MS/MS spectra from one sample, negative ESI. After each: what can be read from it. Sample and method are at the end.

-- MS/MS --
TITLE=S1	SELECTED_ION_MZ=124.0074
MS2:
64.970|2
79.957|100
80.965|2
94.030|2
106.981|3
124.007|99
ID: Reads as inorganic or metal-containing ion. Elutes at 55 s. CE 40.

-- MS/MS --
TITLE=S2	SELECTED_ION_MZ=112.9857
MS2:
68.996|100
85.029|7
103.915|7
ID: [M-H]- of C2HF3O2; best candidate, uncertain: Trifluoroacetic acid, O=C(O)C(F)(F)F. Elutes at 55 s. CE 40.
Fragment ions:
m/z 68.996 CF3-
Ranked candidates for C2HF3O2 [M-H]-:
Trifluoroacetic acid, O=C(O)C(F)(F)F: 0.56
2,2-difluoro-2-hydroxyacetyl fluoride, O=C(F)C(O)(F)F: 0.09
3,3,4-trifluorodioxetane, FC1OOC1(F)F: 0.04
not listed: 0.31

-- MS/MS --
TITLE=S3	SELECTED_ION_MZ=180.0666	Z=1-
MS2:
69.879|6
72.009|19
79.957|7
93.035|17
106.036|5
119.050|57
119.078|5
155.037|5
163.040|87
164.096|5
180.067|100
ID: Likely Tyrosine, NC(Cc1ccc(O)cc1)C(=O)O (C9H11NO3, [M-H]-). Elutes at 57 s. CE 40.
Fragment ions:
m/z 72.009 C2H2NO2-
m/z 93.035 C6H5O-
m/z 119.050 C8H7O-
m/z 163.040 C9H7O3-
m/z 180.067 precursor
Ranked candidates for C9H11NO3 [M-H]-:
Tyrosine, NC(Cc1ccc(O)cc1)C(=O)O: 0.88
2-amino-3-(6-oxocyclohexa-2,4-dien-1-yl)propanoic acid, NC(CC1C=CC=CC1=O)C(=O)O: 0.03
not listed: 0.09

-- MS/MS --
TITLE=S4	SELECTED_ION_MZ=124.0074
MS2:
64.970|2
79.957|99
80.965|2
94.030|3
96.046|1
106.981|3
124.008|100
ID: Reads as inorganic or metal-containing ion. Elutes at 59 s. CE 40.

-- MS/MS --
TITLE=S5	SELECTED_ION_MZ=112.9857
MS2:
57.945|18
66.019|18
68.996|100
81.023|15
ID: [M-H]- of C2HF3O2; best candidate, uncertain: Trifluoroacetic acid, O=C(O)C(F)(F)F. Elutes at 59 s. CE 40.
Fragment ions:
m/z 68.996 CF3-
Ranked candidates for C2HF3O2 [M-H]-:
Trifluoroacetic acid, O=C(O)C(F)(F)F: 0.56
2,2-difluoro-2-hydroxyacetyl fluoride, O=C(F)C(O)(F)F: 0.09
3,3,4-trifluorodioxetane, FC1OOC1(F)F: 0.04
not listed: 0.31

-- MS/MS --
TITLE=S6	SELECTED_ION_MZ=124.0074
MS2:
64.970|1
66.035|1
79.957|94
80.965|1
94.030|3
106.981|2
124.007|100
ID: Reads as inorganic or metal-containing ion. Elutes at 63 s. CE 40.

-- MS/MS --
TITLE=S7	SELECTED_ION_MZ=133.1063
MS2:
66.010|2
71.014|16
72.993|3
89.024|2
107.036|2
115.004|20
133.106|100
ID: No confident match or formula. Elutes at 68 s. CE 40.

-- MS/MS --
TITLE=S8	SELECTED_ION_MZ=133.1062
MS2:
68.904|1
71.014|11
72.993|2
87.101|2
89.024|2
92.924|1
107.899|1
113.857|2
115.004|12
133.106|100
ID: Mass differences fit CH2O2 to 87.101. Elutes at 75 s. CE 40.

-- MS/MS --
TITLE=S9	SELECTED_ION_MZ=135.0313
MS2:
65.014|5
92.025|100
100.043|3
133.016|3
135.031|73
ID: Composition C5H3N4O-; not identified further. Likely class: Imidazopyrimidines. This scan alone may not settle the call. Elutes at 76 s. CE 40.
Fragment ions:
m/z 65.014 C3HN2-
m/z 92.025 C4H2N3-
m/z 135.031 precursor

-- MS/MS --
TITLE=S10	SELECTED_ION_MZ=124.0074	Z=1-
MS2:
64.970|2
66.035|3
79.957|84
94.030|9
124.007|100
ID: Likely Taurine, NCCS(=O)(=O)O or a close isomer (C2H7NO3S, [M-H]-). Likely class: Organic sulfonic acids and derivatives. Elutes at 77 s. CE 40.
Ranked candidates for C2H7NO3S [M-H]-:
Taurine, NCCS(=O)(=O)O: 0.46
dimethylsulfamic acid, CN(C)S(=O)(=O)O: 0.04
not listed: 0.50

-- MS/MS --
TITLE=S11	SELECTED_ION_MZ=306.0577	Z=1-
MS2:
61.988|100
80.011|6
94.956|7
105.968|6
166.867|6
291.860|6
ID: Tentative formulas, best first: C7H17NO10P- (score 0.18, explains 78%). Elutes at 78 s. CE 40.

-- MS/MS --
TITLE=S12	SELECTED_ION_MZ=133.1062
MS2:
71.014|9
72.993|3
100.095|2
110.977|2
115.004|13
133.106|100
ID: No annotation. Elutes at 79 s. CE 40.

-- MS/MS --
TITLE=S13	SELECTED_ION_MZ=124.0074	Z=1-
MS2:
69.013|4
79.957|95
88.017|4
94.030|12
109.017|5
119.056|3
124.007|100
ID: Likely Taurine, NCCS(=O)(=O)O (C2H7NO3S, [M-H]-). This scan alone may not settle the call. Elutes at 81 s. CE 40.
Ranked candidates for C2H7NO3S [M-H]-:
Taurine, NCCS(=O)(=O)O: 0.89
not listed: 0.11

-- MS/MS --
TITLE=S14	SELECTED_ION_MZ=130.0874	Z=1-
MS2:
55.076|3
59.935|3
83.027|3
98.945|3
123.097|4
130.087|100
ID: Ion formula probably C6H12NO2-. Elutes at 84 s. CE 40.

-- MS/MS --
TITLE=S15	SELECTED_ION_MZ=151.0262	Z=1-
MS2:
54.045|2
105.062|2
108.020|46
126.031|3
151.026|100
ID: Likely formula C5H4N4O2 ([M-H]-, ion C5H3N4O2-). This scan alone may not settle the call. Elutes at 86 s. CE 40.
Fragment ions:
m/z 108.020 C4H2N3O-
m/z 151.026 precursor
Ranked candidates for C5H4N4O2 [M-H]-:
Oxypurinol, O=c1nc2[nH][nH]cc-2c(=O)[nH]1: 0.36
not listed: 0.64

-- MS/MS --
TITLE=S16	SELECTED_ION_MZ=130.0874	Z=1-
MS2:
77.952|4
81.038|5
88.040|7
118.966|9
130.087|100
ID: Ion formula probably C6H12NO2-. Elutes at 88 s. CE 40.

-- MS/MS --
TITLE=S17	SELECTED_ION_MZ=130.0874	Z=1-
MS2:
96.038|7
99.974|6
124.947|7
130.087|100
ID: Ion formula probably C6H12NO2-. Elutes at 92 s. CE 40.

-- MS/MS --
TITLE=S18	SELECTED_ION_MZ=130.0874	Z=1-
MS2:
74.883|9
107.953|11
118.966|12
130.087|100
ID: Ion formula probably C6H12NO2-. Elutes at 95 s. CE 40.

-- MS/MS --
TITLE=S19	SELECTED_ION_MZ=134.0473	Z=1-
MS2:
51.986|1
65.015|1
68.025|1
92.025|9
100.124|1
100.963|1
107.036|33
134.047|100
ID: [M-H]- of C5H5N5; best candidate, uncertain: Adenine, Nc1nc[nH]c2ncnc1-2. This scan alone may not settle the call. Elutes at 100 s. CE 40.
Fragment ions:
m/z 92.025 C4H2N3-
m/z 107.036 C4H3N4-
m/z 134.047 precursor
Ranked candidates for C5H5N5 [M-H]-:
Adenine, Nc1nc[nH]c2ncnc1-2: 0.63
1H-Pyrazolo[3,4-d]pyrimidin-4-amine, Nc1ncnc2[nH]ncc12: 0.05
not listed: 0.32

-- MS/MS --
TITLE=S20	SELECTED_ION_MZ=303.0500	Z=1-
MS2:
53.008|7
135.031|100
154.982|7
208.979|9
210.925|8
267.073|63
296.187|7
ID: Ion formula probably C10H12ClN4O5-. Elutes at 103 s. CE 40.
Fragment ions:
m/z 267.073 C10H11N4O5-
Ranked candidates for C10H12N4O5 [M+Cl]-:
Allopurinol riboside, OCC1OC(n2ncc3c(O)ncnc32)C(O)C1O: 0.30
Inosine, O=c1nc[nH]c2c1ncn2C1OC(CO)C(O)C1O: 0.05
O=c1ncn(C2OC(CO)C(O)C2O)c2nc[nH]c12: 0.04
O=c1[nH]cnc2ncn(C3OC(CO)C(O)C3O)c12: 0.03
not listed: 0.58

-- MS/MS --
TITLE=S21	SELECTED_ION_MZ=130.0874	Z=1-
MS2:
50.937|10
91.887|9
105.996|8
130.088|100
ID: Ion formula probably C6H12NO2-. Elutes at 104 s. CE 40.

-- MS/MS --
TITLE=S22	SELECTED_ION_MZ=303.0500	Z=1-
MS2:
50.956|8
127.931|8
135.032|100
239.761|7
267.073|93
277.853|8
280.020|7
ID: Ion formula probably C10H12ClN4O5-. Elutes at 107 s. CE 40.
Fragment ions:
m/z 267.073 C10H11N4O5-
Ranked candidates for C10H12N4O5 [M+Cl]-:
Inosine, O=c1nc[nH]c2c1ncn2C1OC(CO)C(O)C1O: 0.30
Allopurinol riboside, OCC1OC(n2ncc3c(O)ncnc32)C(O)C1O: 0.06
O=c1ncn(C2OC(CO)C(O)C2O)c2nc[nH]c12: 0.04
O=c1[nH]cnc2ncn(C3OC(CO)C(O)C3O)c12: 0.03
not listed: 0.57

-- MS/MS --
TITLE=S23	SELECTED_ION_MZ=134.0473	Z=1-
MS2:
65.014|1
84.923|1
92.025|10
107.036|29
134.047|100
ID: [M-H]- of C5H5N5; best candidate, uncertain: Adenine, Nc1nc[nH]c2ncnc1-2. This scan alone may not settle the call. Elutes at 107 s. CE 40.
Fragment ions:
m/z 65.014 C3HN2-
m/z 92.025 C4H2N3-
m/z 107.036 C4H3N4-
m/z 134.047 precursor
Ranked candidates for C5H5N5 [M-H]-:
Adenine, Nc1nc[nH]c2ncnc1-2: 0.63
1H-Pyrazolo[3,4-d]pyrimidin-4-amine, Nc1ncnc2[nH]ncc12: 0.05
not listed: 0.32

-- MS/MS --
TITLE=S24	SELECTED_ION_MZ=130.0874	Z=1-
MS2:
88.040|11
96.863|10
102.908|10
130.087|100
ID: Ion formula probably C6H12NO2-. Elutes at 108 s. CE 40.

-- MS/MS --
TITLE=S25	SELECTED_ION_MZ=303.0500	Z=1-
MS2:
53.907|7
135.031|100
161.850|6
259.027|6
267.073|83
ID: Ion formula probably C10H12ClN4O5-. Elutes at 110 s. CE 40.
Fragment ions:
m/z 259.027 C8H8ClN4O4-
m/z 267.073 C10H11N4O5-
Ranked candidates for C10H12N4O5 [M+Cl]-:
Inosine, O=c1nc[nH]c2c1ncn2C1OC(CO)C(O)C1O: 0.30
Allopurinol riboside, OCC1OC(n2ncc3c(O)ncnc32)C(O)C1O: 0.04
not listed: 0.66

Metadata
Organism: Homo sapiens
Mass spectrometer: Thermo Q Exactive HF-X Orbitrap
Preparation in this study: Cells extracted with methanol:acetonitrile:water (2:2:1), dried, reconstituted in 50% methanol; UPLC BEH C18, positive and negative ESI, Q Exactive HF-X, full scan 70-1050 m/z with data-dependent MS/MS.
Sample: material: monocytes (cultured cells); treatment: beta-glucan plus physiologic carbon sources; method: reversed phase C18, negative mode; sample source: Cultured cells; chromatography: Reversed phase; ACQUITY UPLC BEH C18 (100 x 2.1mm,1.7um)
Data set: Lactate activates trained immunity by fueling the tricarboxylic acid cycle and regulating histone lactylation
